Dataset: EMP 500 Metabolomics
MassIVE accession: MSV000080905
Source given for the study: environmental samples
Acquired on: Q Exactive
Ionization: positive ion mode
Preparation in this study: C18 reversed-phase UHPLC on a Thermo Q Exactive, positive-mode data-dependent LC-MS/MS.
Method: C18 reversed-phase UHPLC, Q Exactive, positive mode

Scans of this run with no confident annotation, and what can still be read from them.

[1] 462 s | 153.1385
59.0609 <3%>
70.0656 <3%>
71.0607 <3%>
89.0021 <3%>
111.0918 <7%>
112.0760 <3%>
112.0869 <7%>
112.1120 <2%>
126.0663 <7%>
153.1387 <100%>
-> Fragments: 111.0918 C6H11N2+, 71.0607 C3H7N2+, 70.0656 C4H8N+. Tentative composition C9H17N2+.

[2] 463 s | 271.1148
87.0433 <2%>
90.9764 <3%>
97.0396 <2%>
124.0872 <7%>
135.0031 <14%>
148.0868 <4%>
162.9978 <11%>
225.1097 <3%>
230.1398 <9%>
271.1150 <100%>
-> Likely inorganic or metal-containing ion. This scan alone may not settle the call. (p = 0.78)

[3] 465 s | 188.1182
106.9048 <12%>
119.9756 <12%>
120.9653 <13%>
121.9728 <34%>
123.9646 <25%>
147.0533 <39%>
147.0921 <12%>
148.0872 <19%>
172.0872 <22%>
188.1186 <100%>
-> Tentative composition C11H14N3+. Another ion of the same compound would help confirm this.

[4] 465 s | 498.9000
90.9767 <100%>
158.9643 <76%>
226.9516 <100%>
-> Reads as salt cluster ion (C7H3O10F6Na6+). (p = 0.96)

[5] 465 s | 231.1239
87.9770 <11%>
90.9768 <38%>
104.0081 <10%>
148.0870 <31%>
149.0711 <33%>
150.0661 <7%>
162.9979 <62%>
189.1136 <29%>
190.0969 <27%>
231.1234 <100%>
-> Composition C12H15N4O+; not identified further. This scan alone may not settle the call. (p = 0.97)

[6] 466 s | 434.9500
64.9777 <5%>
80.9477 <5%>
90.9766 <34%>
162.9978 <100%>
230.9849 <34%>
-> Likely inorganic or metal-containing ion. (p = 0.80)

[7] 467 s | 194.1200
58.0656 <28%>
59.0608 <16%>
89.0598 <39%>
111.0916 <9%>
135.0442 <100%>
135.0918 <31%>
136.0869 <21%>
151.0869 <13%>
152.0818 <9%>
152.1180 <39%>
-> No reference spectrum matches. No confident formula. Fragments with one fitting formula: 89.0598 C4H9O2+, 58.0656 C3H8N+. Often a marker: 89.0598 (polyethylene glycol unit); isomers are possible.

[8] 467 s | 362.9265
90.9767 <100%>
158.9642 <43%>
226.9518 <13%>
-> Reads as salt cluster ion (C5H5O10Na6+). (p = 0.94)

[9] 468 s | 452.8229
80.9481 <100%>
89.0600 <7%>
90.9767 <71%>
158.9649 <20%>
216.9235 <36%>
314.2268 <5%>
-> Likely inorganic or metal-containing ion. (p = 0.80)

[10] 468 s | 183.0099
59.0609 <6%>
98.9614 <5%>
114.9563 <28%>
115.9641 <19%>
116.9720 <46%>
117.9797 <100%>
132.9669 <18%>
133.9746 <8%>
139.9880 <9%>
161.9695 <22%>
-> Likely inorganic or metal-containing ion. (p = 0.80)

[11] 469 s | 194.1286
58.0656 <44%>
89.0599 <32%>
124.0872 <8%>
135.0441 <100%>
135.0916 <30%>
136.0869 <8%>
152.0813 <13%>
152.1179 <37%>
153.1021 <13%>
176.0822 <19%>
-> Tentative composition C10H16N3O+. This scan alone may not settle the call.

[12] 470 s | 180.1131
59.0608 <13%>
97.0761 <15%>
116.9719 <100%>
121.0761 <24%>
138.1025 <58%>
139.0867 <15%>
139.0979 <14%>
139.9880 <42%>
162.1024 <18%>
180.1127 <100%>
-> Main product ions: 162.1024 C9H12N3+, 139.0867 C7H11N2O+, 138.1025 C7H12N3+, 121.0761 C7H9N2+, 97.0761 C5H9N2+, 59.0608 C2H7N2+. Ion C9H14N3O+, likely [M+H]+ of C9H13N3O; structure open.

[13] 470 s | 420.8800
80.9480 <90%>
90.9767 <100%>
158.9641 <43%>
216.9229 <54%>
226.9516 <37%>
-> Likely inorganic or metal-containing ion. (p = 0.80)

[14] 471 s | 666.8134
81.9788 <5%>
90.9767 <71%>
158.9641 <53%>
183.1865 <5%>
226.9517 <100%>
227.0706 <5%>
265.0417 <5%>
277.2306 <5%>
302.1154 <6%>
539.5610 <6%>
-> Likely inorganic or metal-containing ion. (p = 0.80)

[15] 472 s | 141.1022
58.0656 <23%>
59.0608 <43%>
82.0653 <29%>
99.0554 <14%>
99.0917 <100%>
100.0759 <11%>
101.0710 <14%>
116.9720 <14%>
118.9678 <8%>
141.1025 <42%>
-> Main product ions: 101.0710 C4H9N2O+, 99.0917 C5H11N2+, 99.0554 C4H7N2O+, 82.0653 C5H8N+, 59.0608 C2H7N2+, 58.0656 C3H8N+. Ion C7H13N2O+, likely [M+H]+ of C7H12N2O; structure open. (p = 0.83)

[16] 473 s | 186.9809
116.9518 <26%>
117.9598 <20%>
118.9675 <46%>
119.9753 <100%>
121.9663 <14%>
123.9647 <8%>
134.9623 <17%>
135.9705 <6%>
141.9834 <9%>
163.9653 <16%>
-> Likely inorganic or metal-containing ion. (p = 0.80)

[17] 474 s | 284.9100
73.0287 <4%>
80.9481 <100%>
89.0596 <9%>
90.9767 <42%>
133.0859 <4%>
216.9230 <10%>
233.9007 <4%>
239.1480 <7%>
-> Likely inorganic or metal-containing ion. (p = 0.80)

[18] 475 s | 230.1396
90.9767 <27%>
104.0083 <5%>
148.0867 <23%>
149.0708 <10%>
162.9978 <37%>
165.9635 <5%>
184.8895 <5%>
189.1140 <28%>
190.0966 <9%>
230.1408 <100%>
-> Composition C12H16N5+; not identified further. This scan alone may not settle the call.

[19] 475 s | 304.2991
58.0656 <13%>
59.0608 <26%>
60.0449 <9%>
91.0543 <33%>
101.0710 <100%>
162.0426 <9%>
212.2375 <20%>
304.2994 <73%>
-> Peaks explained: 212.2375 C14H30N+, 91.0543 C7H7+, 58.0656 C3H8N+. Composition C21H38N+; not identified further.

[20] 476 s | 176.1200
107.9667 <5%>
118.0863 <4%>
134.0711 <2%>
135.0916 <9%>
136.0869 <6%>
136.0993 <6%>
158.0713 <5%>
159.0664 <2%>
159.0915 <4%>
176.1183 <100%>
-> Tentative composition C10H14N3+. (p = 0.84)

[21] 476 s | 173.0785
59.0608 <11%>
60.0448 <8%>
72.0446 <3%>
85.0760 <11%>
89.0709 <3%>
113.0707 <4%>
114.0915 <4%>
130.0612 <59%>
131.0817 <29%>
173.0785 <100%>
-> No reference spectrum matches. No confident formula. Fragments with one fitting formula: 131.0817 C5H11N2O2+, 113.0707 C5H9N2O+.

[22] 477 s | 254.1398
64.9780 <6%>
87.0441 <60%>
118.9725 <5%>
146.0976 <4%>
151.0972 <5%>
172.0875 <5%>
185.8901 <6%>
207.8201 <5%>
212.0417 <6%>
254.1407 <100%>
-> Tentative composition C14H16N5+. Another ion of the same compound would help confirm this.

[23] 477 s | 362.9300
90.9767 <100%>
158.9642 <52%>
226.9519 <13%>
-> Reads as salt cluster ion (C2H9O10SNa6+). (p = 0.97)

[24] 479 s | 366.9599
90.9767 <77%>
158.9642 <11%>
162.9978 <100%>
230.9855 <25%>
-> Likely inorganic or metal-containing ion. (p = 0.80)

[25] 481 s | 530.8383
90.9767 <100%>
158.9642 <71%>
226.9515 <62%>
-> Reads as salt cluster ion (C5H9O12Cl2Na7K+). (p = 0.85)

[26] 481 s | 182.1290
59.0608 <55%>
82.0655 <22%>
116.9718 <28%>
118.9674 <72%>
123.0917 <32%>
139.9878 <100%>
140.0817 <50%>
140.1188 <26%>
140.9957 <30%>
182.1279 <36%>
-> Composition C9H16N3O+; not identified further. This scan alone may not settle the call.

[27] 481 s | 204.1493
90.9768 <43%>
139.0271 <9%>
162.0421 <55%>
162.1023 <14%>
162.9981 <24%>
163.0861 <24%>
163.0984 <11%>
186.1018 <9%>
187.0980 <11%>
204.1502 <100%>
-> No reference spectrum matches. No confident formula. Losses from the precursor: C3H6 to 162.1023. Fragments with one fitting formula: 162.1023 C9H12N3+.

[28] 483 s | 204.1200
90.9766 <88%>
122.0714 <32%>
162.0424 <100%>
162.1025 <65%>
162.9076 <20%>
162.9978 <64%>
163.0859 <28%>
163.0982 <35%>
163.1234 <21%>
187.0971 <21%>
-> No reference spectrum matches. No confident formula.

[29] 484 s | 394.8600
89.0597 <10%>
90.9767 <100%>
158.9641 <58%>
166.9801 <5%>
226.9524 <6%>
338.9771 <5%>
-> Likely inorganic or metal-containing ion. (p = 0.80)

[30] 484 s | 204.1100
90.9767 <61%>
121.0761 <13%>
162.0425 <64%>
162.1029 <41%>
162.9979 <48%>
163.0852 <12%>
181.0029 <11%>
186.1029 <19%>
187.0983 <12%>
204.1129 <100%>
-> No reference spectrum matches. No confident formula. Fragments with one fitting formula: 121.0761 C7H9N2+.

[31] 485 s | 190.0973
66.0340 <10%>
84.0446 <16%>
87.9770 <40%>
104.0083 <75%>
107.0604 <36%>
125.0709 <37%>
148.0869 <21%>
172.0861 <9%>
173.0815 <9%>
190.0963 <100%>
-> Fragment formulas: 148.0869 C8H10N3+, 125.0709 C6H9N2O+, 107.0604 C6H7N2+, 84.0446 C4H6NO+. Tentative composition C10H12N3O+.

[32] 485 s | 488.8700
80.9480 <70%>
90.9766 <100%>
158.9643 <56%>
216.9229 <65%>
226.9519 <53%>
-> Likely inorganic or metal-containing ion. (p = 0.80)

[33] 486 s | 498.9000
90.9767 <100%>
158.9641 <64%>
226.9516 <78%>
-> Reads as salt cluster ion (C7H3O10F6Na6+). (p = 0.96)

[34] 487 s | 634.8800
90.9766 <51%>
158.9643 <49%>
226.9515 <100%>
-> Likely inorganic or metal-containing ion. (p = 0.80)
